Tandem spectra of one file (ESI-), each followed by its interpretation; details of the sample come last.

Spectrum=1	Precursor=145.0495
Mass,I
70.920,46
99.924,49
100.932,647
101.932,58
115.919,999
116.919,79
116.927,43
Likely inorganic or metal-containing ion. The spectrum may be mixed. RT = 169 s Energy setting: 21.5.

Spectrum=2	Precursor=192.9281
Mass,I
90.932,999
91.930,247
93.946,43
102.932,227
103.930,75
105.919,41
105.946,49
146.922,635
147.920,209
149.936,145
Likely inorganic or metal-containing ion. RT = 156 s Energy setting: 21.5.

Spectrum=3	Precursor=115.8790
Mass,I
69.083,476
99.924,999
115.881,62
Likely inorganic or metal-containing ion. This scan alone may not settle the call. The spectrum may be mixed. RT = 168 s Energy setting: 21.5.

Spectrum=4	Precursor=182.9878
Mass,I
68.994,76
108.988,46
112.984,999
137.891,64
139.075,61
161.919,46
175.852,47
Likely inorganic or metal-containing ion. This scan alone may not settle the call. RT = 157 s Energy setting: 21.5.

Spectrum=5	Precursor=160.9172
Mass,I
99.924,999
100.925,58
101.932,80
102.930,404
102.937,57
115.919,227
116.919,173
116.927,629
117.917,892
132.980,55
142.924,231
Likely inorganic or metal-containing ion. The spectrum may be mixed. RT = 171 s Energy setting: 21.5.

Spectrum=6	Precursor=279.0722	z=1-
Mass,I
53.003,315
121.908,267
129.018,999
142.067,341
Tentative composition C10H15O9-. This scan alone may not settle the call. RT = 171 s Energy setting: 21.5.

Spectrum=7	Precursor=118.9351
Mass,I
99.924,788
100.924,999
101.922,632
Likely inorganic or metal-containing ion. This scan alone may not settle the call. The spectrum may be mixed. RT = 166 s Energy setting: 21.5.

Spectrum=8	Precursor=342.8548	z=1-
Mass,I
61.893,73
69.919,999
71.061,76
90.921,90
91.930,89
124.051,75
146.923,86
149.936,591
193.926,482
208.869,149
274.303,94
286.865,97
Likely inorganic or metal-containing ion. RT = 171 s Energy setting: 21.5.

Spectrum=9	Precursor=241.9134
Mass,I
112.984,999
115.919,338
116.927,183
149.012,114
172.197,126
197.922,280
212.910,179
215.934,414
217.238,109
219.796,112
Likely inorganic or metal-containing ion. RT = 158 s Energy setting: 21.5.

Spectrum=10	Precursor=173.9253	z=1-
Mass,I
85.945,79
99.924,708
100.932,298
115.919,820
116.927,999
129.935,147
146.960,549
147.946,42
Likely inorganic or metal-containing ion. RT = 158 s Energy setting: 21.5.

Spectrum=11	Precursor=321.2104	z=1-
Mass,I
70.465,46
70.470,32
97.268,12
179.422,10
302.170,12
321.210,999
Tentative composition C16H33O4S-. This scan alone may not settle the call. RT = 169 s Energy setting: 21.5.

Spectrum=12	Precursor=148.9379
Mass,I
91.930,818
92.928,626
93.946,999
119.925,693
Likely inorganic or metal-containing ion. The spectrum may be mixed. RT = 166 s Energy setting: 21.5.

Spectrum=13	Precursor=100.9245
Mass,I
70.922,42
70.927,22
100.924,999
Likely inorganic or metal-containing ion. This scan alone may not settle the call. The spectrum may be mixed. RT = 167 s Energy setting: 21.5.

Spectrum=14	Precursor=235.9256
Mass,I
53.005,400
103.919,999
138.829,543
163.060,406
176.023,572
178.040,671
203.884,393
Likely inorganic or metal-containing ion. This scan alone may not settle the call. RT = 169 s Energy setting: 21.5.

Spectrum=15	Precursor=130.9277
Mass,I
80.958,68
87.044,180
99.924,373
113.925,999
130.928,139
Likely inorganic or metal-containing ion. RT = 160 s Energy setting: 21.5.

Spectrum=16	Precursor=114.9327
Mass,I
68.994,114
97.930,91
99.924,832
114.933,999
Likely inorganic or metal-containing ion. This scan alone may not settle the call. RT = 167 s Energy setting: 21.5.

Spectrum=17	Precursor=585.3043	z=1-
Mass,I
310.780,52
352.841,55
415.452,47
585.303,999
Tentative composition C26H50O12P-. This scan alone may not settle the call. RT = 158 s Energy setting: 21.5.

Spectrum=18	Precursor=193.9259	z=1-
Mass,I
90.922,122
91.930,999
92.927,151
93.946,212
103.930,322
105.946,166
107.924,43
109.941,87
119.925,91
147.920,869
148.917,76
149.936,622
Likely inorganic or metal-containing ion. RT = 155 s Energy setting: 21.5.

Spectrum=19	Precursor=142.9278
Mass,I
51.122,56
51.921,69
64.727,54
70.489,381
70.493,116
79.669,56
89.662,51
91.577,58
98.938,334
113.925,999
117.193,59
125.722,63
Likely inorganic or metal-containing ion. This scan alone may not settle the call. RT = 162 s Energy setting: 21.5.

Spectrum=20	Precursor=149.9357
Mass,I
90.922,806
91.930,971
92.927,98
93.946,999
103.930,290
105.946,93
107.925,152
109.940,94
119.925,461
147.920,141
Likely inorganic or metal-containing ion. RT = 166 s Energy setting: 21.5.

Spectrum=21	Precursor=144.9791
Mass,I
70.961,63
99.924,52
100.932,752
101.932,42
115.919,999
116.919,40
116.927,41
Likely inorganic or metal-containing ion. The spectrum may be mixed. RT = 171 s Energy setting: 21.5.

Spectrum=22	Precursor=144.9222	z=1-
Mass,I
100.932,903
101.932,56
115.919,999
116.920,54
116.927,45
Likely inorganic or metal-containing ion. RT = 161 s Energy setting: 21.5.

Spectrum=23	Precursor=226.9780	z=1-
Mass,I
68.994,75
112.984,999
Likely inorganic or metal-containing ion. This scan alone may not settle the call. RT = 172 s Energy setting: 21.5.

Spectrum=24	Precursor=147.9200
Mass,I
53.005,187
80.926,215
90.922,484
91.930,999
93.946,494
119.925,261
Likely inorganic or metal-containing ion. RT = 161 s Energy setting: 21.5.

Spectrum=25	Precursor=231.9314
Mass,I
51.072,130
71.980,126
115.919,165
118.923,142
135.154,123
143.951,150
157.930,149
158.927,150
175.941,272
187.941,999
Likely inorganic or metal-containing ion. RT = 169 s Energy setting: 21.5.

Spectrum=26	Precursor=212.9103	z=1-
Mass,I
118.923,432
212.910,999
Likely inorganic or metal-containing ion. RT = 154 s Energy setting: 21.5.

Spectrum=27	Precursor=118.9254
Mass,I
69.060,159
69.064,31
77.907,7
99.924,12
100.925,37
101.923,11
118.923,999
Likely inorganic or metal-containing ion. This scan alone may not settle the call. RT = 172 s Energy setting: 21.5.

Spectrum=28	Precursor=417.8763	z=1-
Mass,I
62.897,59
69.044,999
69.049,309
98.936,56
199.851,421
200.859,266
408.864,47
Likely inorganic or metal-containing ion. This scan alone may not settle the call. RT = 158 s Energy setting: 21.5.

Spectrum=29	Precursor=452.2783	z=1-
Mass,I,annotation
196.037,89,C5H11NO5P-
255.233,999,C16H31O2- (loss of C5H12NO5P)
452.278,919,precursor
Probably LPE 16:0, C21H44NO7P, as [M-H]-. RT = 165 s Energy setting: 21.5.

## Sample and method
Species: Solanum lycopersicum
Mass spectrometer: Thermo Q Exactive Plus Orbitrap
Study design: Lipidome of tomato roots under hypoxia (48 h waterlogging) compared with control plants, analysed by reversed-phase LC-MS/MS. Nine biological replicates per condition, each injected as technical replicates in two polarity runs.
Material: roots
Strain: Moneymaker
Treatment: hypoxia (48 h waterlogging)
Method: C30 reversed phase, negative mode
Extract: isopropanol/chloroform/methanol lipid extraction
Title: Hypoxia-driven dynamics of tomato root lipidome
